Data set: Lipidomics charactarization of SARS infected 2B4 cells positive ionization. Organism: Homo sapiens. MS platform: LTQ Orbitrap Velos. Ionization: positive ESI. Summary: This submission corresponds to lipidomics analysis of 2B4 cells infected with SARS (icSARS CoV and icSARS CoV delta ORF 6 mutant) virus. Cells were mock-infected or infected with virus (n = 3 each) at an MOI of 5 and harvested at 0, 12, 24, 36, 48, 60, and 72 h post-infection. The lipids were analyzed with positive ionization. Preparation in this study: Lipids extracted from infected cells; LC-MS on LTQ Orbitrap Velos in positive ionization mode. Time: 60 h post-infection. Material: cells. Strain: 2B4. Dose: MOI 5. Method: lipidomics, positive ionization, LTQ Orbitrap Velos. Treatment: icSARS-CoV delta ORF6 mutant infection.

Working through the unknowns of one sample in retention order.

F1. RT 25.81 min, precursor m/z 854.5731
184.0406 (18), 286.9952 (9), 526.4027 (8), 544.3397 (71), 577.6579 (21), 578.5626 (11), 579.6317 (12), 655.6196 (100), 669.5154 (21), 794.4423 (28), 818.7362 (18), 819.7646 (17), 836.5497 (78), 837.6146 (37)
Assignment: Tentative composition C43H85NO13P+. A better scan would help confirm this.

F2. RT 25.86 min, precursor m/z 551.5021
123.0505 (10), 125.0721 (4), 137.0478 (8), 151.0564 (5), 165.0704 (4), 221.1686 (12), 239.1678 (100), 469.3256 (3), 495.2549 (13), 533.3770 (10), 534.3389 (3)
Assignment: Ion formula C35H67O4+; adduct and structure open. A better scan would help confirm this.

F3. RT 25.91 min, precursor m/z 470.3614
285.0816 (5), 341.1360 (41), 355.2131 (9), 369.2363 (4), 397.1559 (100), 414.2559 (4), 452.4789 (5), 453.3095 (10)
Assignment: Ion formula C30H48NO3+; adduct and structure open. A better scan would help confirm this. Much of the strong signal is not assigned to this ion.

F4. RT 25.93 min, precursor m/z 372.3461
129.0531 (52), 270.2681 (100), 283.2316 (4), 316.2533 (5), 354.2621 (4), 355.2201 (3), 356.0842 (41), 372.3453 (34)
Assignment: Tentative composition C22H46NO3+. A better scan would help confirm this. Much of the strong signal is not assigned to this ion.

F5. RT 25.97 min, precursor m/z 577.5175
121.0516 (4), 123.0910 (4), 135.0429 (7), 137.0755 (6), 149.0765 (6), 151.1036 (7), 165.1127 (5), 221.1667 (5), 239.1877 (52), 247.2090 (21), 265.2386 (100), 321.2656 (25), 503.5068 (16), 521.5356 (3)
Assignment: Ion formula C37H69O4+; adduct and structure open. A better scan would help confirm this. Much of the strong signal is not assigned to this ion.

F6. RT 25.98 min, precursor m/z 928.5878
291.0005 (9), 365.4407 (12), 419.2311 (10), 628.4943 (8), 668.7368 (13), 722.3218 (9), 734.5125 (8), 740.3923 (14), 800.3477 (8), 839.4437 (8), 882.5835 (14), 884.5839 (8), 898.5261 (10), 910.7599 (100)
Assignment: Tentative composition C49H87NO13P+. Much of the strong signal is not assigned to this ion.

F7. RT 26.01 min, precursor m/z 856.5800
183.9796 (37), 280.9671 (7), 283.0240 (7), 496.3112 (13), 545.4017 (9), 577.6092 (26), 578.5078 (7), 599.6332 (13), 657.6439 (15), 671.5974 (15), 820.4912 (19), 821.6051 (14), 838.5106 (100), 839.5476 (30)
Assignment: Tentative composition C50H83NO8P+. A better scan would help confirm this. Much of the strong signal is not assigned to this ion.

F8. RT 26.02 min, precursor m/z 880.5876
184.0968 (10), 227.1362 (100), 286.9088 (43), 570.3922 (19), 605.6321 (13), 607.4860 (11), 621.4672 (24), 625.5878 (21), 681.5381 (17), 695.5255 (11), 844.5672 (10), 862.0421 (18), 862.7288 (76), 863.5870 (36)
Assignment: Tentative composition C45H87NO13P+. A better scan would help confirm this.

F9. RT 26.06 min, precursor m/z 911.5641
293.2412 (4), 311.1992 (4), 341.2524 (11), 367.2325 (13, C17H35O8+), 651.5503 (100), 669.5676 (4)
Assignment: Tentatively the lipid PI 40:6 (C49H83O13P, [M+H]+). A better scan would help confirm this.

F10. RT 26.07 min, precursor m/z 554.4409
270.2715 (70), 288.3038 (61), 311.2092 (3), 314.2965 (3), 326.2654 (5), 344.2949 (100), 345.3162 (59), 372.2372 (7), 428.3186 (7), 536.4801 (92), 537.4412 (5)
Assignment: Tentative composition C32H60NO6+. A better scan would help confirm this.

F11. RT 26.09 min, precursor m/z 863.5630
184.0873 (5), 539.2975 (11, C25H48O10P+), 581.3438 (13, C28H54O10P+), 603.5306 (100, C39H71O4+), 611.3770 (5, C33H55O10+), 652.6341 (17), 678.6223 (9), 720.4635 (5), 791.5394 (7, C42H80O11P+), 803.5739 (8), 827.6561 (8), 834.5960 (15), 845.6028 (53), 846.7146 (17)
Assignment: Ion C45H84O13P+, likely [M+H]+ of C45H83O13P; structure open.

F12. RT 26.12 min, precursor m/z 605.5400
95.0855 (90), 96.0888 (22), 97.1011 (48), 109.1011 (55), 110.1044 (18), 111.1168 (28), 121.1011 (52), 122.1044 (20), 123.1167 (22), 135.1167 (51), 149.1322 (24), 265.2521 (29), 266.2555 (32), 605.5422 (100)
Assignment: Tentative composition C39H71O4+.

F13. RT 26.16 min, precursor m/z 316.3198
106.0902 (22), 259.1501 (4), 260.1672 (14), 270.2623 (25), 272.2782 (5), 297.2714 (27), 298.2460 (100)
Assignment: Tentative composition C19H42NO2+.

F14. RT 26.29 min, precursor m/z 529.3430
361.1562 (21, C20H26O4P+), 417.2186 (100, C24H34O4P+), 473.2815 (33, C28H42O4P+), 529.3434 (3, C32H50O4P+ precursor)
Assignment: Tentative composition C32H50O4P+.

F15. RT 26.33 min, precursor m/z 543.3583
225.0674 (11, C11H14O3P+), 281.1298 (29, C15H22O3P+), 347.1767 (8, C20H28O3P+), 375.1712 (8, C21H28O4P+), 431.2341 (100, C25H36O4P+), 487.2967 (93, C29H44O4P+), 543.3593 (25, C33H52O4P+ precursor)
Assignment: Ion C33H52O4P+, likely [M+H]+ of C33H51O4P; structure open.

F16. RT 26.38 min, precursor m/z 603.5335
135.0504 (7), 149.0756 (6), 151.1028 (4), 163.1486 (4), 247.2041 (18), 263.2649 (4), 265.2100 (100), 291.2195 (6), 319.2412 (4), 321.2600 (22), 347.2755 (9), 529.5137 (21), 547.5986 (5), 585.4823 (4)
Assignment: Ion formula C39H71O4+; adduct and structure open. A better scan would help confirm this.

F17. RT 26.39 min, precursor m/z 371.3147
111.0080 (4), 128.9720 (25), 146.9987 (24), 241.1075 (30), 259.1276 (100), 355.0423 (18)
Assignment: Ion formula C22H43O4+; adduct and structure open. A better scan would help confirm this. Much of the strong signal is not assigned to this ion.

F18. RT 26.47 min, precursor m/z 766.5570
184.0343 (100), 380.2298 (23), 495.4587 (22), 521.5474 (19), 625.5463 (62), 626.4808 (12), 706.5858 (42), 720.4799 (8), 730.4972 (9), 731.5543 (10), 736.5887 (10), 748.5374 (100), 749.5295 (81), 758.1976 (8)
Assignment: Tentative composition C40H81NO10P+. A better scan would help confirm this.

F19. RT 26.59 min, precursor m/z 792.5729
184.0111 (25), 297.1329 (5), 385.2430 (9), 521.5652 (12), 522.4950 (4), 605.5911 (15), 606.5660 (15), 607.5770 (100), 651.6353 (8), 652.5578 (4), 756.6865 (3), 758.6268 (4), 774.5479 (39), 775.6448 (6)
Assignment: Tentative composition C42H83NO10P+. A better scan would help confirm this.

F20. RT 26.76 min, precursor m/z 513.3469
401.2238 (20, C24H34O3P+), 457.2860 (100, C28H42O3P+), 513.3486 (13, C32H50O3P+ precursor)
Assignment: Tentative composition C32H50O3P+.
Chance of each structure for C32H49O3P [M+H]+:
CC(C)COp1oc2c(C(C)(C)C)cc(C(C)(C)C)cc2c2cc(C(C)(C)C)cc(C(C)(C)C)c2o1 (0.12)
CCCCOp1oc2c(C(C)(C)C)cc(C(C)(C)C)cc2c2cc(C(C)(C)C)cc(C(C)(C)C)c2o1 (in silico) (0.08)
CC(C)COp1oc2c(CC(C)C)cc(CC(C)C)cc2c2cc(CC(C)C)cc(CC(C)C)c2o1 (0.04)
none of these (0.76)

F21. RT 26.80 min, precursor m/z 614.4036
91.0542 (100, C7H7+), 95.0852 (4), 105.0334 (12, C7H5O+), 105.0694 (3), 109.1010 (3), 111.0440 (13, C6H7O2+), 129.0543 (22, C6H9O3+), 171.0799 (3), 239.2365 (4, C16H31O+), 385.2937 (6, C22H41O5+)
Assignment: Ion C36H56NO7+, likely [M+NH4]+ of C36H52O7; structure open.

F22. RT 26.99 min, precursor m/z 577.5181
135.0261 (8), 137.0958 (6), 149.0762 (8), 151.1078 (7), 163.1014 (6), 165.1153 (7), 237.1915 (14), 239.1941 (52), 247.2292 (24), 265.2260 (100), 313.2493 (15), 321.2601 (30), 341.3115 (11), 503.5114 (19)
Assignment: Ion formula C37H69O4+; adduct and structure open. A better scan would help confirm this.

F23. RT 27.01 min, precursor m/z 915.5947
369.2897 (7), 370.3329 (9), 371.3670 (6, C27H47+), 563.3651 (6), 565.3107 (4, C27H50O10P+), 653.5653 (26), 654.6180 (26), 655.5784 (100), 859.4780 (4), 880.5817 (5), 886.0447 (5), 886.6625 (10), 897.5581 (37), 898.6043 (5)
Assignment: Likely the lipid PI 40:4 (C49H87O13P, [M+H]+). A better scan would help confirm this.

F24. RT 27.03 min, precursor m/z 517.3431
151.1116 (5, C10H15O+), 199.0516 (5, C9H12O3P+), 215.0827 (3), 255.1141 (8, C13H20O3P+), 291.1141 (26, C16H20O3P+), 347.1767 (100, C20H28O3P+), 385.2285 (11), 387.2074 (6, C23H32O3P+), 403.2391 (18, C24H36O3P+), 405.2179 (24, C23H34O4P+), 441.2909 (23), 443.2706 (4), 461.2806 (13, C27H42O4P+)
Assignment: Tentative composition C31H50O4P+.

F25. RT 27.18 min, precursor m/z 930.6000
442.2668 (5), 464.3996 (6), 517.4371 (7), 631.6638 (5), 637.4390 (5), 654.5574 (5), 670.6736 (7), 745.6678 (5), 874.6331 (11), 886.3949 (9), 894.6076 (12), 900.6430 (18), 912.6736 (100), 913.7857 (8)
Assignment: Tentative composition C49H89NO13P+. A better scan would help confirm this. Much of the strong signal is not assigned to this ion.

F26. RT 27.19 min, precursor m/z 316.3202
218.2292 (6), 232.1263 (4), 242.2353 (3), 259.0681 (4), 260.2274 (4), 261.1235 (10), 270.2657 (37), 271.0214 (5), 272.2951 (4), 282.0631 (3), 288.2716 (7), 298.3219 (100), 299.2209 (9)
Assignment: Tentative composition C19H42NO2+.

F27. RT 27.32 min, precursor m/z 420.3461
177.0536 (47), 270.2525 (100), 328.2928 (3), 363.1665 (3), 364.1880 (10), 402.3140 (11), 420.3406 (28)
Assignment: Tentative composition C26H46NO3+. A better scan would help confirm this. Much of the strong signal is not assigned to this ion.

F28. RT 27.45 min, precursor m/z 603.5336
135.0656 (5, C5H11O4+), 149.0836 (5), 245.2300 (8), 247.2002 (10), 263.1936 (13), 265.2346 (49), 267.2311 (8, C17H31O2+), 313.2684 (10), 319.2519 (17), 321.2402 (11, C20H33O3+), 339.2509 (7, C20H35O4+), 341.2675 (100, C20H37O4+), 529.5244 (14), 547.4421 (5)
Assignment: Tentative composition C39H71O4+.

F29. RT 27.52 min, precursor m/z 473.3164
305.1297 (11, C17H22O3P+), 361.1918 (100, C21H30O3P+), 417.2542 (27, C25H38O3P+)
Assignment: Tentative composition C29H46O3P+.
Chance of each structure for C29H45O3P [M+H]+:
CC(C)(C)c1ccc(OP(C)(=O)Oc2ccc(C(C)(C)C)cc2C(C)(C)C)c(C(C)(C)C)c1 (0.30)
bis(2,4-ditert-butylphenyl) methyl phosphite, COP(Oc1ccc(C(C)(C)C)cc1C(C)(C)C)Oc1ccc(C(C)(C)C)cc1C(C)(C)C (0.11)
Cc1cc(C(C)(C)C)c(OP(O)Oc2ccc(C(C)(C)C)cc2C(C)(C)C)c(C(C)(C)C)c1 (0.04)
Cc1cc(C(C)(C)C)cc(C(C)(C)C)c1OP(O)Oc1ccc(C(C)(C)C)cc1C(C)(C)C (0.03)
none of these (0.52)
